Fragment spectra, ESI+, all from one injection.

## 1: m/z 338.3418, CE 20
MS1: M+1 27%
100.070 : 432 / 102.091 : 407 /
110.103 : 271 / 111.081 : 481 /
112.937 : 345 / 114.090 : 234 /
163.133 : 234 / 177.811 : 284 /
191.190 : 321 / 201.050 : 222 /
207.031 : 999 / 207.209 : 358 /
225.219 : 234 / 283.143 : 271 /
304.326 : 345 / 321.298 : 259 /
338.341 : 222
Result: Tentative composition C22H44NO+. A better scan would help confirm this. Some main peaks are unassigned, so the spectrum may be mixed. It comes off at 207 s.

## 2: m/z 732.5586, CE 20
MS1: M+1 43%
137.134 : 58 (C10H17+) / 245.231 : 51 /
262.257 : 361 / 263.234 : 125 (C18H31O+) /
263.258 : 72 / 264.235 : 51 /
272.249 : 55 / 272.267 : 47 /
280.262 : 343 (C18H34NO+) / 281.267 : 54 /
298.281 : 118 / 344.265 : 81 /
534.489 : 225 (C34H64NO3+) / 535.496 : 50 /
552.497 : 999 (C34H66NO4+) / 553.502 : 464 /
554.500 : 57 / 570.509 : 816 (C34H68NO5+) /
571.499 : 164 (C34H67O6+) / 571.524 : 257 (C35H71O5+) /
572.496 : 73 / 572.536 : 48 (C38H70NO2+)
Result: Likely formula C40H77NO10 ([M+H]+, ion C40H78NO10+). A better scan would help confirm this. Confidence 0.86. It comes off at 220 s.

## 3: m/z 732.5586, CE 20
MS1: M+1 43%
245.229 : 55 / 262.253 : 476 (C18H32N+) /
263.247 : 90 / 272.260 : 95 (C16H34NO2+) /
280.265 : 405 (C18H34NO+) / 281.263 : 40 /
298.271 : 108 (C18H36NO2+) / 534.483 : 206 (C34H64NO3+) /
534.530 : 42 (C35H68NO2+) / 535.485 : 322 (C38H63O+) /
552.463 : 147 (C33H62NO5+) / 552.494 : 599 (C34H66NO4+) /
552.516 : 480 (C38H66NO+) / 553.428 : 78 (C29H61O9+) /
553.505 : 549 / 554.510 : 99 /
570.507 : 999 (C34H68NO5+) / 571.496 : 233 (C34H67O6+) /
571.522 : 299 / 572.512 : 76
Result: Likely formula C40H77NO10 ([M+H]+, ion C40H78NO10+). A better scan would help confirm this. Confidence 0.86. It comes off at 220 s.

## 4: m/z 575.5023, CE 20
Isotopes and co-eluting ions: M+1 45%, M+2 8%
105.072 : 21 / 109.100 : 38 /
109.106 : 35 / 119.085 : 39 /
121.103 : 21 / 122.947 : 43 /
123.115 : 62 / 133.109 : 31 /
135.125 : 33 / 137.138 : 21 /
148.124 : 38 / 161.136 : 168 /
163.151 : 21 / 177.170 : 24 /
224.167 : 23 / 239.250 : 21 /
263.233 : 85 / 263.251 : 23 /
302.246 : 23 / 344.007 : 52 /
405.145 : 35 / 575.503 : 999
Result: Tentative composition C37H67O4+. A better scan would help confirm this. It comes off at 222 s.

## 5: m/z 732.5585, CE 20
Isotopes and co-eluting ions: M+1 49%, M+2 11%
137.136 : 55 / 262.239 : 82 (C14H32NO3+) /
262.259 : 87 / 263.239 : 59 (C18H31O+) /
263.267 : 64 / 280.254 : 93 /
280.269 : 160 / 281.260 : 112 /
314.274 : 58 / 534.479 : 160 /
535.493 : 125 (C38H63O+) / 551.492 : 143 /
552.500 : 999 (C34H66NO4+) / 553.463 : 348 (C37H61O3+) /
553.516 : 165 (C35H69O4+) / 554.498 : 63 (C37H64NO2+) /
570.511 : 861 (C34H68NO5+) / 571.482 : 70 /
571.500 : 189 / 571.527 : 86 (C35H71O5+) /
572.506 : 113 (C37H66NO3+) / 572.531 : 60 (C34H70NO5+)
Result: Likely the lipid HexCer 34:1;O4 (C40H77NO10, [M+H]+). Confidence 0.76. It comes off at 222 s.

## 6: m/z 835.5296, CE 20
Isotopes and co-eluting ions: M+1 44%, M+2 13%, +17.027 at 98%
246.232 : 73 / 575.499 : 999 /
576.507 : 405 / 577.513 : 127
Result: A weak lead: PI 34:2, C43H79O13P, [M+H]+. Confidence 0.63. It comes off at 222 s.

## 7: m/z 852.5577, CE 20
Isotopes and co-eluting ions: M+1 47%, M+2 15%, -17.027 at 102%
575.500 : 999 / 576.507 : 503 (C33H71NO4P+) /
577.497 : 121 / 577.527 : 43 (C34H74O4P+)
Result: Tentative composition C43H83NO13P+. Confidence 0.83. It comes off at 223 s.

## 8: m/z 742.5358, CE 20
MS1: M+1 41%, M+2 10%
306.278 : 539 (C20H36NO+) / 307.277 : 43 /
308.295 : 999 (C20H38NO+) / 309.300 : 236 /
337.273 : 59 (C21H37O3+) / 338.282 : 50 /
339.289 : 71 (C21H39O3+) / 573.480 : 92
Result: Likely formula C41H76NO8P ([M+H]+, ion C41H77NO8P+). Likely class: Glycerophospholipids. Confidence 0.74. It comes off at 223 s.
Candidates for C41H76NO8P [M+H]+, with the chance of each: CCCCCC=CCC=CCCCCCCCC(=O)OCC(O)COP(=O)(O)OCCNC(=O)CCCCCCCCCC=CCCCCCC, p=0.30; none of these, p=0.70

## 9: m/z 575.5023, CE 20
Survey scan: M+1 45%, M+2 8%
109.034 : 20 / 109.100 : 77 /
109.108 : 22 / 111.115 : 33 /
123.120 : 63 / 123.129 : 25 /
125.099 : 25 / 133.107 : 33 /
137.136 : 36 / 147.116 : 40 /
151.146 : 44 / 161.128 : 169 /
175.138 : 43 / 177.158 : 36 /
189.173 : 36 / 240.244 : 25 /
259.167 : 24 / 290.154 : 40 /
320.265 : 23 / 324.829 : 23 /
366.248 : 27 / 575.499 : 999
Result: Tentative composition C37H67O4+. A better scan would help confirm this. It comes off at 223 s.

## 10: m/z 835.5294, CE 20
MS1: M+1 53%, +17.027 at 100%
239.234 : 43 (C16H31O+) / 575.500 : 999 /
576.506 : 262 / 577.520 : 120 (C37H69O4+)
Result: A weak lead: PI 34:2, C43H79O13P, [M+H]+. Confidence 0.63. It comes off at 223 s.

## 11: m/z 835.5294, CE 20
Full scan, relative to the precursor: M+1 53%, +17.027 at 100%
107.088 : 41 / 190.214 : 40 /
263.247 : 130 / 313.272 : 46 (C19H37O3+) /
566.639 : 49 / 575.505 : 999 (C37H67O4+) /
576.510 : 697 / 577.505 : 75
Result: A weak lead: PI 34:2, C43H79O13P, [M+H]+. Confidence 0.62. It comes off at 224 s.

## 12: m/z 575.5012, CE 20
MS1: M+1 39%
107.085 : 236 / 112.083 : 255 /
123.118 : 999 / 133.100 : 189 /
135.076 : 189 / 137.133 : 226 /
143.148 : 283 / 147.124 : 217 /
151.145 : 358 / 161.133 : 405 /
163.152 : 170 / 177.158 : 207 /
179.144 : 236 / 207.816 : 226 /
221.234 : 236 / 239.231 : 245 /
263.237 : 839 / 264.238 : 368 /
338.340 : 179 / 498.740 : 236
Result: Tentative composition C37H67O4+. A better scan would help confirm this. It comes off at 224 s.

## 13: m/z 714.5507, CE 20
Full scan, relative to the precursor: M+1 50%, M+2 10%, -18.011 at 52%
196.193 : 41 / 245.225 : 44 (C18H29+) /
250.251 : 44 (C17H32N+) / 262.225 : 55 /
262.253 : 999 (C18H32N+) / 263.255 : 139 /
264.248 : 56 / 272.263 : 75 /
280.264 : 45 (C18H34NO+) / 516.484 : 226 /
517.484 : 111 / 518.500 : 57 /
534.460 : 45 / 534.484 : 126 (C34H64NO3+) /
534.504 : 155 (C38H64N+) / 535.499 : 147 /
696.541 : 152 (C40H74NO8+ loss of H2O) / 697.552 : 49
Result: A weak lead: HexCer 34:2;O3, C40H75NO9, [M+H]+. Confidence 0.51. It comes off at 225 s.

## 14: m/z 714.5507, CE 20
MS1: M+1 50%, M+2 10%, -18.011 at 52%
250.257 : 51 / 262.253 : 999 (C18H32N+) /
263.258 : 165 / 272.254 : 49 /
280.261 : 45 (C18H34NO+) / 516.447 : 74 /
516.479 : 237 (C34H62NO2+) / 517.454 : 216 /
517.482 : 67 / 518.490 : 69 (C34H64NO2+) /
534.492 : 259 (C34H64NO3+) / 535.501 : 93 /
696.526 : 117 / 696.558 : 104 /
697.562 : 47
Result: A weak lead: HexCer 34:2;O3, C40H75NO9, [M+H]+. Confidence 0.90. It comes off at 225 s.

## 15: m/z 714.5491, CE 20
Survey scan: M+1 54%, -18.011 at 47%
250.255 : 109 (C17H32N+) / 262.253 : 999 (C18H32N+) /
263.252 : 209 / 272.255 : 93 /
280.264 : 58 (C18H34NO+) / 516.475 : 210 (C34H62NO2+) /
517.466 : 71 (C34H61O3+) / 517.488 : 47 (C31H65O5+) /
518.482 : 121 (C30H64NO5+) / 534.487 : 290 (C34H64NO3+) /
535.496 : 130 / 696.507 : 40 /
696.542 : 192 (C40H74NO8+ loss of H2O) / 697.548 : 140
Result: A weak lead: HexCer 34:2;O3, C40H75NO9, [M+H]+. Confidence 0.51. It comes off at 225 s.

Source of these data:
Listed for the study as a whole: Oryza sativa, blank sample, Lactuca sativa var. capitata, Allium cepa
Instrument: Waters Xevo G2 Q-Tof
Sample metadata: organism: Allium cepa; tissue: bulb
Dataset: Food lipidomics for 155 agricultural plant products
